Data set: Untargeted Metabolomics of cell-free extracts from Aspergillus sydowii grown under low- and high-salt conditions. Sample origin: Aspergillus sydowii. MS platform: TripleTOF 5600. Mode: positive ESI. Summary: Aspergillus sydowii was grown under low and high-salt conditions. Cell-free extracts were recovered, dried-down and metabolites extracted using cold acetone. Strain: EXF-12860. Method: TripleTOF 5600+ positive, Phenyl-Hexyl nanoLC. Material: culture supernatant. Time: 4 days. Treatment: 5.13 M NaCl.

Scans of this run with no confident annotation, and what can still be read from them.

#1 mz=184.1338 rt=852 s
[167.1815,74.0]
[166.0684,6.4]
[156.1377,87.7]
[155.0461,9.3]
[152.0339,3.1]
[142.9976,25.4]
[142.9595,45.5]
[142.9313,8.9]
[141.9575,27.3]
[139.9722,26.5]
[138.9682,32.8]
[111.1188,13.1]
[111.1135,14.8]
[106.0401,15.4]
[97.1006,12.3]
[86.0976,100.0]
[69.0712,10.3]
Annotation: The ion is C10H18NO2+. A better scan would help confirm this.

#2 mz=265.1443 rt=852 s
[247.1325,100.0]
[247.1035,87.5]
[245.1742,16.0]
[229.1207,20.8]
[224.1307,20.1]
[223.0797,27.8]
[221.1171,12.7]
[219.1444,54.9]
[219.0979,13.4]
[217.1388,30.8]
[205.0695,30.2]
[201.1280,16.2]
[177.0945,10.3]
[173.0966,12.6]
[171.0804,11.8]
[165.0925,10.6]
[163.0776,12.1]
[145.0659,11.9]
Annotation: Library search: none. No formula scored well. Losses from the precursor: H2O to 247.1325, CH2O2 + H2O to 201.1280. Low-mass fragments fit 165.0925 C10H13O2+.

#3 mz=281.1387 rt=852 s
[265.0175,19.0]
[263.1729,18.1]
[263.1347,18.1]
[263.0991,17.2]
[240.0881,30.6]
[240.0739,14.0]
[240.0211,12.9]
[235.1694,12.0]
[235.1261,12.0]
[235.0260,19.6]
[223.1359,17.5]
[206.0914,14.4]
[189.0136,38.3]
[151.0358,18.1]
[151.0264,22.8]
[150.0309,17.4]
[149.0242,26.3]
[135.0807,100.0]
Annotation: Tentative composition C15H21O5+.

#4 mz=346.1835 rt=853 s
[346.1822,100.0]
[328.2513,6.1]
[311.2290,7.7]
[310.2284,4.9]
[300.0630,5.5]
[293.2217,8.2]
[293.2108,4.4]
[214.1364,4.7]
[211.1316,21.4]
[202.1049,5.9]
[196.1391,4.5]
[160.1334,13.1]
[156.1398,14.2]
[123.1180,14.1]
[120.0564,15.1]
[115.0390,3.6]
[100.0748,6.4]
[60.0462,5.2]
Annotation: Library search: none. No formula scored well. Low-mass fragments fit 156.1398 C9H18NO+, 123.1180 C9H15+, 115.0390 C5H7O3+.

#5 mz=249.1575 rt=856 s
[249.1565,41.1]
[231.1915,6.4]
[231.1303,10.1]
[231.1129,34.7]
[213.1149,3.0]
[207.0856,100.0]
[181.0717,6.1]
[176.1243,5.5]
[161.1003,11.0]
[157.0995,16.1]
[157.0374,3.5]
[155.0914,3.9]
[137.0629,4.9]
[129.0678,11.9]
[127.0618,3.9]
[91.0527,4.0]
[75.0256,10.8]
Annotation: The ion is C12H22N2NaO2+. This ion alone may not settle the call.

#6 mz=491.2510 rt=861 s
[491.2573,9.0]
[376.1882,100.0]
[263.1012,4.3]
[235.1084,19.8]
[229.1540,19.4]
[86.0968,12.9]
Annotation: Likely formula C24H34N4O7 ([M+H]+, ion C24H35N4O7+).
Annotated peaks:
- 376.1882 = C19H26N3O5+ (loss of C5H9NO2)
- 235.1084 = C12H15N2O3+
- 229.1540 = C11H21N2O3+
- 86.0968 = C5H12N+
Chance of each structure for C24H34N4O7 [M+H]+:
- CC(C)CC(NC(=O)C(Cc1ccccc1)NC(=O)C(N)CC(=O)O)C(=O)N1CCCC1C(=O)O (in silico) (0.07)
- CCC(C)C(NC(=O)C(Cc1ccccc1)NC(=O)C(N)CC(=O)O)C(=O)N1CCCC1C(=O)O (in silico) (0.06)
- none of these (0.87)

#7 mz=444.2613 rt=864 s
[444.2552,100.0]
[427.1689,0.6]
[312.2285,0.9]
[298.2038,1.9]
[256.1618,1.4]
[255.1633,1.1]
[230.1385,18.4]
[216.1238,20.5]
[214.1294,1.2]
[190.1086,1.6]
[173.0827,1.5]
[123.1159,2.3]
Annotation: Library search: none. No formula scored well.

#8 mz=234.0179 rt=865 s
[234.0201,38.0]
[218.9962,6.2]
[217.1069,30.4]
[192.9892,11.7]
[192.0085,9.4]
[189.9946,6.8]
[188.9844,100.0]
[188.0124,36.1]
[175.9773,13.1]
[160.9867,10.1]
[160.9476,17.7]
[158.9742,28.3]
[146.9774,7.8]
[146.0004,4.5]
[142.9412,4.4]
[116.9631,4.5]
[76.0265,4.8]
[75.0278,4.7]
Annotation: Reads as inorganic or metal-containing ion. A better scan would help confirm this.

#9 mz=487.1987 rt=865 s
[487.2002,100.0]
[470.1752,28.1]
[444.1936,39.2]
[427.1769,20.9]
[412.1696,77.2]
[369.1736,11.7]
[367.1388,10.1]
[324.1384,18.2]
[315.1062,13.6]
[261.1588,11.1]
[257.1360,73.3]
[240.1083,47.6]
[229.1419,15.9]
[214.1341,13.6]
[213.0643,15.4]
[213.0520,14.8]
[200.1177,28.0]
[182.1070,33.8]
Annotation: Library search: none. Formula candidates: C22H32N4NaO5S+ 0.15. Losses from the precursor: HNCO to 444.1936, C2H4O2 to 427.1769.

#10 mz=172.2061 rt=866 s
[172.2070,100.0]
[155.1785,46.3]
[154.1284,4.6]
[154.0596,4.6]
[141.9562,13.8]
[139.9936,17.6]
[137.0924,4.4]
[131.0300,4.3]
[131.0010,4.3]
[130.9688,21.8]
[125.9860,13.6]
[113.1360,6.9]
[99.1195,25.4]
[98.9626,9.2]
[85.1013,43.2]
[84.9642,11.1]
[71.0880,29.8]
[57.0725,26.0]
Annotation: Tentative composition C11H26N+. A better scan would help confirm this.

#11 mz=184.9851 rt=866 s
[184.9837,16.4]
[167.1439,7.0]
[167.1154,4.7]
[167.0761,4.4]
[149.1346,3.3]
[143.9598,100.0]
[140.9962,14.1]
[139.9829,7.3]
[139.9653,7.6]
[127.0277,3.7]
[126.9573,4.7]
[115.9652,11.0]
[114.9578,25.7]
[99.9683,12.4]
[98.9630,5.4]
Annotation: Reads as inorganic or metal-containing ion.

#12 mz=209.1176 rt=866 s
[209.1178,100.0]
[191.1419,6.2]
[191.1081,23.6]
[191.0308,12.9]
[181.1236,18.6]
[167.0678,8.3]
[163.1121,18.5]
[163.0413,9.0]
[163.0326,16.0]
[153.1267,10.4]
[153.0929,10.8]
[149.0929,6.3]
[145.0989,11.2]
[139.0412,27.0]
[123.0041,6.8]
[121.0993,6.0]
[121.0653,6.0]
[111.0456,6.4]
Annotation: The ion is C12H17O3+.

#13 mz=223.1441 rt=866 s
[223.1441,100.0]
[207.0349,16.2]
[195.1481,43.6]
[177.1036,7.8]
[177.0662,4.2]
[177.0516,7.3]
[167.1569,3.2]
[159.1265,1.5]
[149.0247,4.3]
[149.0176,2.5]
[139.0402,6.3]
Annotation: The ion is C12H19N2O2+. A better scan would help confirm this.

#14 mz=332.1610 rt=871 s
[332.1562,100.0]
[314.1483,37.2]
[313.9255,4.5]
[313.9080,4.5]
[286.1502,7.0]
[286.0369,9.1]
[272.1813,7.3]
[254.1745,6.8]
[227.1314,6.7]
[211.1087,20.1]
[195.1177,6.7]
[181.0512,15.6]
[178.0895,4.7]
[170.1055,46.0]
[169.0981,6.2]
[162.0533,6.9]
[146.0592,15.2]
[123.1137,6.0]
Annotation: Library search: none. Formula candidates: C17H22N3O4+ 0.79. The first would be C17H21N3O4 as [M+H]+. Under C17H22N3O4+: fragment formulas: 314.1483 C17H20N3O3+, 211.1087 C10H15N2O3+, 195.1177 C15H15+, 181.0512 C9H9O4+, 169.0981 C8H13N2O2+, 146.0592 C9H8NO+.

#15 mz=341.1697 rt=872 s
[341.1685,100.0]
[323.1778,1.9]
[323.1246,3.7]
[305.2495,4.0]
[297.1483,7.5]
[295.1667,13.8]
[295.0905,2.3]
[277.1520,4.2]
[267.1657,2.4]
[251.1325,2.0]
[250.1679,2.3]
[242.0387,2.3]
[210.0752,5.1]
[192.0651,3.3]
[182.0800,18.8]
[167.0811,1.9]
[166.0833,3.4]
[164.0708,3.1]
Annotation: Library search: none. No formula scored well. Losses from the precursor: CH2O2 + H2O to 277.1520.

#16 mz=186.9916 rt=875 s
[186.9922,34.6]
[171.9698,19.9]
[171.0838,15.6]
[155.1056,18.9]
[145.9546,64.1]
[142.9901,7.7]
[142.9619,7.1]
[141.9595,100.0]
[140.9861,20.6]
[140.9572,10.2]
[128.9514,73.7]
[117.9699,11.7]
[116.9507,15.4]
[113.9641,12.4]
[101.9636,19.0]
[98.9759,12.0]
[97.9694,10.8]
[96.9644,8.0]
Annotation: Reads as inorganic or metal-containing ion.

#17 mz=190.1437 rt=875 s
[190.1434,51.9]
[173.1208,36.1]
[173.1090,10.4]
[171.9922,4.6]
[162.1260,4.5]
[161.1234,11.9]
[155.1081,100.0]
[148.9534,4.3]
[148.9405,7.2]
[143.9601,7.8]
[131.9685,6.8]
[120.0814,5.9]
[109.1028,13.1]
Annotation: Tentative composition C9H20NO3+. A better scan would help confirm this.
Annotated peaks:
- 190.1434 = C9H20NO3+ precursor
- 155.1081 = C9H15O2+ (loss of H2O + NH3)
- 120.0814 = C8H10N+ (loss of CH10O3)

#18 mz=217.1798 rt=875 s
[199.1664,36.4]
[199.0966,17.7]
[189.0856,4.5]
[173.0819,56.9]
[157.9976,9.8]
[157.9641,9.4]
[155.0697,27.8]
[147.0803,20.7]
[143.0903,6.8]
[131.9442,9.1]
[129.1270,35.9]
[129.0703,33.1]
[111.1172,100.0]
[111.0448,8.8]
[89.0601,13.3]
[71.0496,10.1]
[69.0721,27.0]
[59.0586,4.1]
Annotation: Likely formula C12H24O3 ([M+H]+, ion C12H25O3+).

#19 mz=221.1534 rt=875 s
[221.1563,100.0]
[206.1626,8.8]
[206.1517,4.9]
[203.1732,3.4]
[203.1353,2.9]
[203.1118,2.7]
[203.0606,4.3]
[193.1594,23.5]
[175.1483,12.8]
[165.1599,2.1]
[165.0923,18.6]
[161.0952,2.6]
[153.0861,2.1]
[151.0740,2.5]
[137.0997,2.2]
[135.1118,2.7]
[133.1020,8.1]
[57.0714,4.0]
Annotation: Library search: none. Formula candidates: C14H21O2+ 0.45. Losses from the precursor: CO to 193.1594, CH2O2 to 175.1483. Low-mass fragments fit 133.1020 C10H13+.

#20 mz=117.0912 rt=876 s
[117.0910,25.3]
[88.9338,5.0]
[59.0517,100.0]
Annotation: Tentative composition C6H13O2+. A better scan would help confirm this. Some main peaks are unassigned, so the spectrum may be mixed.

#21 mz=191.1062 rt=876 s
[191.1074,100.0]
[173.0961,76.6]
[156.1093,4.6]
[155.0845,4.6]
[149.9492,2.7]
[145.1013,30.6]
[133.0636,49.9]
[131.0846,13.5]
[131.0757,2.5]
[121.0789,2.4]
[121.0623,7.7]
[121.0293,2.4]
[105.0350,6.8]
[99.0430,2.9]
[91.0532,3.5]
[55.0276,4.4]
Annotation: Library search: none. No formula scored well. Losses from the precursor: H2O to 173.0961, CH2O2 to 145.1013, C2H4O2 to 131.0846. Low-mass fragments fit 145.1013 C11H13+.

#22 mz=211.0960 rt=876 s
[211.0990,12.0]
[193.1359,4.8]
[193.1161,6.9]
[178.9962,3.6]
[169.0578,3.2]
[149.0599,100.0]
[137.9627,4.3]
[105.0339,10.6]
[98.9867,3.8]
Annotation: Likely 2-(2-Hydroxyethoxy)ethyl benzoate, O=C(OCCOCCO)c1ccccc1 (C11H14O4, [M+H]+).
Annotated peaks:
- 211.0990 = C11H15O4+ precursor
- 149.0599 = C9H9O2+ (loss of C2H6O2)
- 105.0339 = C7H5O+ benzoyl
Chance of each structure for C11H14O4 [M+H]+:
- 2-(2-Hydroxyethoxy)ethyl benzoate, O=C(OCCOCCO)c1ccccc1 (0.70)
- none of these (0.30)

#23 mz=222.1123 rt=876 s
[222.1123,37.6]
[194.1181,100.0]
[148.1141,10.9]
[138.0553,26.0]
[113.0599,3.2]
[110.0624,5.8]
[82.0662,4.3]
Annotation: Likely formula C12H15NO3 ([M+H]+, ion C12H16NO3+).
Annotated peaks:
- 222.1123 = C12H16NO3+ precursor
- 194.1181 = C11H16NO2+ (loss of CO)
- 138.0553 = C7H8NO2+ (loss of C5H8O)
- 82.0662 = C5H8N+ (loss of C7H8O3)
Chance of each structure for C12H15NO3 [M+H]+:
- CCC(C)C1C(=O)OCc2ccc(C=O)n21 (0.42)
- Cc1ccc(C=O)n1C1C(=O)OC(C)C1C (in silico) (0.03)
- none of these (0.55)

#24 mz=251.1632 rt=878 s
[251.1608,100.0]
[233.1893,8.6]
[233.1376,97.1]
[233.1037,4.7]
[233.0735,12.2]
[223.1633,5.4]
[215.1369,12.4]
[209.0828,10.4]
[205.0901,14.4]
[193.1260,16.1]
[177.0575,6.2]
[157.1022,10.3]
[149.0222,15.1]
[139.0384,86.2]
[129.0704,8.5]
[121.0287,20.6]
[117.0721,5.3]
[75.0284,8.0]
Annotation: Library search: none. No formula scored well.

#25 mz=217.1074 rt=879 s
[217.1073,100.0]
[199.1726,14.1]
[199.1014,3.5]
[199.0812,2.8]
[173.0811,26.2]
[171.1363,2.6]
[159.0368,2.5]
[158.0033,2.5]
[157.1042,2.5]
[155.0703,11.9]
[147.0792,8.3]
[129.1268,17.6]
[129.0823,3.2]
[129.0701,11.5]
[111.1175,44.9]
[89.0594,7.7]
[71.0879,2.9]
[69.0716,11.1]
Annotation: Tentative composition C10H17O5+. The call may need more than this one scan.
Annotated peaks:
- 217.1073 = C10H17O5+ precursor
- 173.0811 = C8H13O4+ (loss of C2H4O)
- 155.0703 = C8H11O3+ (loss of C2H6O2)
- 129.1268 = C8H17O+ (loss of C2O4)
- 111.1175 = C8H15+ (loss of C2H2O5)
- 89.0594 = C4H9O2+ (loss of C6H8O3)
Chance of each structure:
- Lactone G (AA-DEG), O=C1CCCCC(=O)OCCOCCO1 as [M+H]+ (0.23)
- bis(2-hydroxyethyl) hexanedioate, O=C(CCCCC(=O)OCCO)OCCO as [M+H-H2O]+ (0.07)
- 6-[2-(2-hydroxyethoxy)ethoxy]-6-oxohexanoic acid, O=C(O)CCCCC(=O)OCCOCCO as [M+H-H2O]+ (0.03)
- none of these (0.67)
